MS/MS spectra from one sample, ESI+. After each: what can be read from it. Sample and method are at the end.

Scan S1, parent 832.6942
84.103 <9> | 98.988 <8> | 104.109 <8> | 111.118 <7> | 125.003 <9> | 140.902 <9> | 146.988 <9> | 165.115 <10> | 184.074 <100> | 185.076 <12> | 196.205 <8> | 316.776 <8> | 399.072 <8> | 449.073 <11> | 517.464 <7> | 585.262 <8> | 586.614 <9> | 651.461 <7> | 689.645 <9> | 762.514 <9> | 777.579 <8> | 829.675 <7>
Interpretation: Best ion formula, uncertain: C47H96N2O7P+. What was isolated is the M+1 isotope of that ion. Estimated probability 0.62. Observed at 8.2 min.

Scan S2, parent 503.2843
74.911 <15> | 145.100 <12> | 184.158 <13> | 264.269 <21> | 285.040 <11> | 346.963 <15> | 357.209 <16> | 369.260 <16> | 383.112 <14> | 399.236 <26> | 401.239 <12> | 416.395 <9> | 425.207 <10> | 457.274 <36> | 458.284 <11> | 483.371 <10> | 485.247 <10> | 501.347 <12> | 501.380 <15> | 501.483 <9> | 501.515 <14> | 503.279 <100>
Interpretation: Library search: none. No confident formula. Observed at 12.6 min.

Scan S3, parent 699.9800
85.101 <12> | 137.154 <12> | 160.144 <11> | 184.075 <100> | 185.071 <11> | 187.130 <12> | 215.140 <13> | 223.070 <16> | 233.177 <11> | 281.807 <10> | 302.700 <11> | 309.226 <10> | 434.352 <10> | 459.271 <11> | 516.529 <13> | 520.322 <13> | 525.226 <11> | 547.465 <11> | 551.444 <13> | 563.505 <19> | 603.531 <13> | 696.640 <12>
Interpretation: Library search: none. No confident formula. Fragments with one fitting formula: 160.144 C7H18N3O+, 85.101 C6H13+. Observed at 9.1 min.

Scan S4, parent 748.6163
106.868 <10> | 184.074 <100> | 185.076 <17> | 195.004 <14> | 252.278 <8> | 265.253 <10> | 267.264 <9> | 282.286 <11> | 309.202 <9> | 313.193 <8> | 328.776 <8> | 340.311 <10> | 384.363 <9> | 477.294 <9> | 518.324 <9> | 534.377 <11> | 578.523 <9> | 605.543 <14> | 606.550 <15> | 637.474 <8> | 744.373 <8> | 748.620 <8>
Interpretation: Tentatively the lipid PC O-34:0 (C42H86NO7P, [M+H]+). A better scan would help confirm this. Estimated probability 0.66. Observed at 9.4 min.
Peak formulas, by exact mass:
- 184.074 C5H15NO4P+
- 195.004 C5H8O6P+
- 265.253 C18H33O+
- 384.363 C27H46N+
- 578.523 C33H73NO4P+ (loss of C9H14O3)
- 748.620 precursor

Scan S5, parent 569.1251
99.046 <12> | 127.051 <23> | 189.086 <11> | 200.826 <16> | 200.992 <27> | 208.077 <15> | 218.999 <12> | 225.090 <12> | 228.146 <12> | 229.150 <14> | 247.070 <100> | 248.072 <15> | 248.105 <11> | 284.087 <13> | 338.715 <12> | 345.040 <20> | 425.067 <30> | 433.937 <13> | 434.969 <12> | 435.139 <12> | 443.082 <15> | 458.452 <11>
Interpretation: Best ion formula, uncertain: C20H27N4NaO12P+. Estimated probability 0.57. Observed at 2.8 min.
Peak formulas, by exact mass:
- 208.077 C14H10NO+
Chance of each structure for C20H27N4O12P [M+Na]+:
- Cc1cn(C2CC(O)C(COP(=O)(O)OC3CC(n4cc(C)c(=O)[nH]c4=O)OC3CO)O2)c(=O)[nH]c1=O (18%)
- Cc1cn(C2CC(O)C(COP(=O)(O)OCC3OC(n4cc(C)c(=O)[nH]c4=O)CC3O)O2)c(=O)[nH]c1=O (9%)
- something else (73%)

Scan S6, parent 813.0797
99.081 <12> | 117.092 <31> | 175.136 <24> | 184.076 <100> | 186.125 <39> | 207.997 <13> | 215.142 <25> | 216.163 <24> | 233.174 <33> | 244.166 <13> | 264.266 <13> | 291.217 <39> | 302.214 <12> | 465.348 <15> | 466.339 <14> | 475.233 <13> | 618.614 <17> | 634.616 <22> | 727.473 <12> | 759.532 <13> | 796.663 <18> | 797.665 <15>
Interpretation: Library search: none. No confident formula. Fragments with one fitting formula: 117.092 C6H13O2+, 99.081 C6H11O+. Observed at 10.1 min.

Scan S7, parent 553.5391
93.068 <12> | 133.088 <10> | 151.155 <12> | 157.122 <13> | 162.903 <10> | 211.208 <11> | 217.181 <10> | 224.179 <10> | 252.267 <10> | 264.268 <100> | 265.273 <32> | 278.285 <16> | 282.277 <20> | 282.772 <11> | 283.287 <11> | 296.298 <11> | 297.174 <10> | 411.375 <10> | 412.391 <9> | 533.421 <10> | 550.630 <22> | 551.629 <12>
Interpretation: Tentatively the lipid Cer 35:1;O2 (C35H69NO3, [M+H]+). What was isolated is the M+1 isotope of that ion. Estimated probability 0.58. Observed at 9.5 min.

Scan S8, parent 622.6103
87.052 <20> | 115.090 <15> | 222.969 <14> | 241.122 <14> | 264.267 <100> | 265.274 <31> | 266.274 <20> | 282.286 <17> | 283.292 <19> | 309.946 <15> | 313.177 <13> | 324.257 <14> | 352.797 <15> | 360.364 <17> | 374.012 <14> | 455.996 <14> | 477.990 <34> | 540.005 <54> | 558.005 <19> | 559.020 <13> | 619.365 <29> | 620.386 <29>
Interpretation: Tentatively the lipid Cer 40:1;O2 (C40H79NO3, [M+H]+). Observed at 11.0 min.

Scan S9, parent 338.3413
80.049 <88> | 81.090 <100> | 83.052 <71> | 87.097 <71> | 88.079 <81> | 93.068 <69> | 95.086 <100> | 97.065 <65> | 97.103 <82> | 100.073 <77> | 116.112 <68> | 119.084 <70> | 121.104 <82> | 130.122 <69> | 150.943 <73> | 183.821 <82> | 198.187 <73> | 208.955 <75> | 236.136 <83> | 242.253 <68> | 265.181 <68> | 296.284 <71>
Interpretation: Best ion formula, uncertain: C22H44NO+. The call may need more than this one scan. Much of the strong signal is not assigned to this ion. Observed at 10.7 min.

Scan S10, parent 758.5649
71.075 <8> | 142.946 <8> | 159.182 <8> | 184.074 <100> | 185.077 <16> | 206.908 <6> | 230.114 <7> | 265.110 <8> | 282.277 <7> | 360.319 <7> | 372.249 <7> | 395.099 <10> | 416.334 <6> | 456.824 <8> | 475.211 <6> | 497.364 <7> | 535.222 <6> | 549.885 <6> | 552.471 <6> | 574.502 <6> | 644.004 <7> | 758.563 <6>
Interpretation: Likely the lipid PC 34:2 (C42H80NO8P, [M+H]+). Estimated probability 0.90. Observed at 8.1 min.
Peak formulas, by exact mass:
- 230.114 C7H21NO5P+
- 282.277 C18H36NO+
- 372.249 C16H39NO6P+
- 552.471 C30H67NO5P+
- 758.563 precursor

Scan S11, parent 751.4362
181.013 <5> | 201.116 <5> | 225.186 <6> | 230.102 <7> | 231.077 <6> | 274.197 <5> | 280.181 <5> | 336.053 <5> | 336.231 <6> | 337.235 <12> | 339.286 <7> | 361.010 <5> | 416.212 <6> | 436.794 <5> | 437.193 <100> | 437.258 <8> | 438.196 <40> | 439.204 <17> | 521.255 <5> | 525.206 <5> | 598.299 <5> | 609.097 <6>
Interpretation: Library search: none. No confident formula. Observed at 6.1 min.

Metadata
Organism listed for the study: Homo sapiens
Mass spectrometer: maXis
Preparation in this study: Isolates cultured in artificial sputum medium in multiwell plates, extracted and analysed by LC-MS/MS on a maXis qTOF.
Medium: artificial sputum medium
Material: culture
Title: CF Strains ASM Media
Accession: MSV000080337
